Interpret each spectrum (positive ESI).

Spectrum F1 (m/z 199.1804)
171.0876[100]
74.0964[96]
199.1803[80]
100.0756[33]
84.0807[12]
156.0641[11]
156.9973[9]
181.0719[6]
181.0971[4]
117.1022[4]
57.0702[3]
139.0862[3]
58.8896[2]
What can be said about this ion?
C11H23N2O+; most likely C11H22N2O as [M+H]+. No structure assigned. Likely class: Organic carbonic acids and derivatives. Observed at 316 s.
Assigned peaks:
- m/z 199.1803 precursor
- m/z 100.0756 C5H10NO+ loss of C6H13N
- m/z 84.0807 C5H10N+ loss of C6H13NO
- m/z 74.0964 C4H12N+ loss of C7H11NO
Structure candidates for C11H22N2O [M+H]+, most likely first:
- 3-cyclohexyl-1,1-diethylurea, CCN(CC)C(=O)NC1CCCCC1 19%
- 3-(cyclopentylmethyl)-1,1-diethylurea, CCN(CC)C(=O)NCC1CCCC1 4%
- other 77%

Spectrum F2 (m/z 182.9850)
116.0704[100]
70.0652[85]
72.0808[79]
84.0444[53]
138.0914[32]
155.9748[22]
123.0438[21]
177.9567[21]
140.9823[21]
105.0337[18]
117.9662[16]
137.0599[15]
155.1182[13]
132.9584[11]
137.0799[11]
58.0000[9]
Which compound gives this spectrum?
Mass differences fit HCN to 155.9748. No confident formula. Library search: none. Observed at 317 s.

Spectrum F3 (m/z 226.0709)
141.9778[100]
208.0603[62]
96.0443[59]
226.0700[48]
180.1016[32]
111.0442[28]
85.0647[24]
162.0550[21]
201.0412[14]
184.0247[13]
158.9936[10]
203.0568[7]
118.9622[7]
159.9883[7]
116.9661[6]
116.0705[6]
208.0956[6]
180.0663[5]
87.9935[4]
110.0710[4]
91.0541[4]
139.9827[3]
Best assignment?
Best ion formula, uncertain: C10H12NO5+. This spectrum alone may not be enough to confirm it. Observed at 317 s.
Assigned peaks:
- m/z 226.0700 precursor
- m/z 208.0603 C10H10NO4+ loss of H2O
- m/z 184.0247 C7H6NO5+ loss of C3H6
- m/z 180.0663 C9H10NO3+ loss of CH2O2
- m/z 162.0550 C9H8NO2+ loss of CH2O2 + H2O
- m/z 141.9778 C4NO5+ loss of C6H12
- m/z 111.0442 C6H7O2+ loss of C4H5NO3
- m/z 96.0443 C5H6NO+ loss of C5H6O4
- m/z 85.0647 C5H9O+ loss of C5H3NO4

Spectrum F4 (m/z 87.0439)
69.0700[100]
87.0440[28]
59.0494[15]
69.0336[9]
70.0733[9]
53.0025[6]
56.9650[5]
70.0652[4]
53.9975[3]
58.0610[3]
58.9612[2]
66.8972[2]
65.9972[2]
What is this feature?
Composition C4H7O2+; not identified further. This scan alone may not settle the call. Observed at 318 s.

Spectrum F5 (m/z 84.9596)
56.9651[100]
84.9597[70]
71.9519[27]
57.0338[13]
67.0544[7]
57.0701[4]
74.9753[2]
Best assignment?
Mass differences fit CO to 56.9651. No confident formula. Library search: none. Observed at 318 s.

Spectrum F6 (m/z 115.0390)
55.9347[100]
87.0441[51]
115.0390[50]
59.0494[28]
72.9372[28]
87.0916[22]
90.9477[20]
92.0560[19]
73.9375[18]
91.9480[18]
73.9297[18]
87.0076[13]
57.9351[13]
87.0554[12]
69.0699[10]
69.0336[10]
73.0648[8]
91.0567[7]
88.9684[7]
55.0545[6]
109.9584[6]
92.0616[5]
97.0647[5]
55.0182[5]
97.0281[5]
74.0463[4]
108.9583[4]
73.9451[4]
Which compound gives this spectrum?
Composition C5H7O3+; not identified further. This scan alone may not settle the call. Much of the strong signal is not assigned to this ion. Observed at 318 s.

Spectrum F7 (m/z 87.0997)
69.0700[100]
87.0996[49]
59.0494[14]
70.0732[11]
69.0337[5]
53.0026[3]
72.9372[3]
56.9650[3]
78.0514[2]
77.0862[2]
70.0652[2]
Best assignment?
Composition C5H12N+; not identified further. What was isolated is the M+1 isotope of that ion. Observed at 319 s.

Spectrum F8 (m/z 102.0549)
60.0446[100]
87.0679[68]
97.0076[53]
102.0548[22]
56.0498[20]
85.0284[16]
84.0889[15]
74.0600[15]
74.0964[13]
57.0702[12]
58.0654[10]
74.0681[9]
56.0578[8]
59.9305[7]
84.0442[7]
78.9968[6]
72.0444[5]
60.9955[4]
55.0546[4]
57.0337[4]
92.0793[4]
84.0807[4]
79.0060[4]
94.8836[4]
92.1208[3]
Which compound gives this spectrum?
Composition C4H8NO2+; not identified further. Observed at 319 s.

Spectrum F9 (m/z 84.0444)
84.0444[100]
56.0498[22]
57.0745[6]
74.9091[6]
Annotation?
C4H6NO+; most likely C4H5NO as [M+H]+. No structure assigned. Observed at 321 s.
Assigned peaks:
- m/z 84.0444 precursor
- m/z 56.0498 C3H6N+ loss of CO
Structure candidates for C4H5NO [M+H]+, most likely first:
- allyl isocyanate, C=CCN=C=O 7%
- 3-methylideneazetidin-2-one, C=C1CNC1=O 4%
- 3-ethenylaziridin-2-one, C=CC1NC1=O 3%
- other 86%

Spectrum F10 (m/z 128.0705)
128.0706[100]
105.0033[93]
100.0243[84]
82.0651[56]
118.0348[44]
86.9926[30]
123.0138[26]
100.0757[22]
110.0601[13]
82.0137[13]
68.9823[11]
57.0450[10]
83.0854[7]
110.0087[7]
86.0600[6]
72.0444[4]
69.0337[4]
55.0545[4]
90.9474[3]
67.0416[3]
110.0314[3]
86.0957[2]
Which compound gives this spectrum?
Best ion formula, uncertain: C6H10NO2+. Observed at 322 s.

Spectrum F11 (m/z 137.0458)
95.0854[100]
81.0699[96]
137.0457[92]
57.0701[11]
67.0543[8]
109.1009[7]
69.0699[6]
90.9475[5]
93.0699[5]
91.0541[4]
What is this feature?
C5H5N4O+; most likely C5H4N4O as [M+H]+. No structure assigned. Much of the strong signal is not assigned to this ion. Observed at 323 s.

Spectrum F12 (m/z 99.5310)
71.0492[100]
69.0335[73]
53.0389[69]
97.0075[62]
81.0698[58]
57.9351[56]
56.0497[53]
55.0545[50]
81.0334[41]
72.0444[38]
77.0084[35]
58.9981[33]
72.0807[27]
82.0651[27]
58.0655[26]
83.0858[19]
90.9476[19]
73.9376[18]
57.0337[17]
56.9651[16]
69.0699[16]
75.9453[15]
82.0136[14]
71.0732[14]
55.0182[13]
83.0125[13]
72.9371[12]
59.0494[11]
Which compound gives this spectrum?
No confident formula. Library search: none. Observed at 323 s.

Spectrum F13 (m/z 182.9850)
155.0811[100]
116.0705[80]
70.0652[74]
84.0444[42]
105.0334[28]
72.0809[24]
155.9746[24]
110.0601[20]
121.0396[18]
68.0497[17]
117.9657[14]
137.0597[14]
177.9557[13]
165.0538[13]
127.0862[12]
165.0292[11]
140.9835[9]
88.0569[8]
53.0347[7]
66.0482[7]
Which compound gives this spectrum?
Mass differences fit HCN to 155.9746. No confident formula. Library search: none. Observed at 324 s.

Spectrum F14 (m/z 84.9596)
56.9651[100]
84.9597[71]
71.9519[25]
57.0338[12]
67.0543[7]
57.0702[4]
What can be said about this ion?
Mass differences fit CO to 56.9651. No confident formula. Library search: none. Observed at 324 s.

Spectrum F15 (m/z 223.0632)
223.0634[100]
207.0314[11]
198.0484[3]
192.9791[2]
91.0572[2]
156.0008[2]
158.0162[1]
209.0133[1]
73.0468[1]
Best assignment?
Reads as siloxane background ion. Observed at 327 s.

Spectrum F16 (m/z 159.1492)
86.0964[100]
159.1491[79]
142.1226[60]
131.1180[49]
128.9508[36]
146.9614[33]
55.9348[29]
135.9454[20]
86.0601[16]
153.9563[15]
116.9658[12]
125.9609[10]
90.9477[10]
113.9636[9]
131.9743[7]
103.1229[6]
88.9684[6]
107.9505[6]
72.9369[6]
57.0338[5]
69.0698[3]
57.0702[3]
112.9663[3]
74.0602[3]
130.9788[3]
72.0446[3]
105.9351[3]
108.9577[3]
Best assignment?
[M+H]+ of C8H18N2O, probably C3:0 Cadaverine, CCC(=O)NCCCCCN. Observed at 328 s.
Assigned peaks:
- m/z 159.1491 precursor
- m/z 142.1226 C8H16NO+ loss of NH3
- m/z 131.1180 C6H15N2O+ loss of C2H4
- m/z 103.1229 C5H15N2+ from *NCCCCCN
- m/z 86.0964 C5H12N+ from *CCCCCN
- m/z 86.0601 C4H8NO+ from *CNC(=O)CC
- m/z 57.0338 C3H5O+ loss of C5H14N2
Structure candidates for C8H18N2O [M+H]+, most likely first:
- C3:0 Cadaverine, CCC(=O)NCCCCCN 83%
- other 17%

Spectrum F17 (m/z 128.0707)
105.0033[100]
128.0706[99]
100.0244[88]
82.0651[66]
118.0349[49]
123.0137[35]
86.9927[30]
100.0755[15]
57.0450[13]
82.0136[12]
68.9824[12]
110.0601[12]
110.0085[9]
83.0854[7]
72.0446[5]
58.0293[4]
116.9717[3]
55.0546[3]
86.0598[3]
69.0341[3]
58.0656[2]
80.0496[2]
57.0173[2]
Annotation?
Best ion formula, uncertain: C6H10NO2+. Observed at 330 s.

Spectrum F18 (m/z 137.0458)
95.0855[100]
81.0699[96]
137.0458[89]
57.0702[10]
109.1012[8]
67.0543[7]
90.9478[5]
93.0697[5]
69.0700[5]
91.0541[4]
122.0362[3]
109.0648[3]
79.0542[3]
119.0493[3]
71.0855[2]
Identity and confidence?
C5H5N4O+; most likely C5H4N4O as [M+H]+. No structure assigned. Much of the strong signal is not assigned to this ion. Observed at 331 s.

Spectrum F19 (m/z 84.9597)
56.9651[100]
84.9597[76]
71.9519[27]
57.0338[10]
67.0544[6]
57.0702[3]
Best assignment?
Mass differences fit CO to 56.9651. No confident formula. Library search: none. Observed at 332 s.

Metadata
Sample origin: Homo sapiens
Preparation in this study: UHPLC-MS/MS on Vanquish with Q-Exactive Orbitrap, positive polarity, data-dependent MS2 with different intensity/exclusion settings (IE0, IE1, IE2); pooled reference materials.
Treatment: vegan diet
Extract: lyophilized
Material: stool
Method: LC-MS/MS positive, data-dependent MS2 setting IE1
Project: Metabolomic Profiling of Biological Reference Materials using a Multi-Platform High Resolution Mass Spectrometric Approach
Tags: Metabolomics, Biofluid
MassIVE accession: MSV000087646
